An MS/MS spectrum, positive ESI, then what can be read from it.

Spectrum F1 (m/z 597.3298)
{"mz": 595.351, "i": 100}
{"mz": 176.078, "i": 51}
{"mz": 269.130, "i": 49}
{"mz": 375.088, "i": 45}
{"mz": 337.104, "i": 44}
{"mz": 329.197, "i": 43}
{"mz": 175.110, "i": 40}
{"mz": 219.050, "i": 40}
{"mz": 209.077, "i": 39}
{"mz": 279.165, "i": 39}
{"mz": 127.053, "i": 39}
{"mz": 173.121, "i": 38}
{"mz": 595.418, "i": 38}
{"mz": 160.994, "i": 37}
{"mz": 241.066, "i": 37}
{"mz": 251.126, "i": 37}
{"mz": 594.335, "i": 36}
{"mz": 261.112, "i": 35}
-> Ion formula probably C29H50NaO11+. Another ion of the same compound would help confirm this. Retention time: 5.2 min.
Fragment ions: m/z 160.994 CH5O9+; m/z 209.077 C9H14NaO4+; m/z 219.050 C8H11O7+; m/z 375.088 C13H20NaO11+

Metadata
Sample origin: Homo sapiens
Mass spectrometer: maXis
Method: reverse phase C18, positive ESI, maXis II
Material: skin swab
Clinical group: deceased
Extract: 80% methanol
Treatment: decomposition of donor body outdoors
Study: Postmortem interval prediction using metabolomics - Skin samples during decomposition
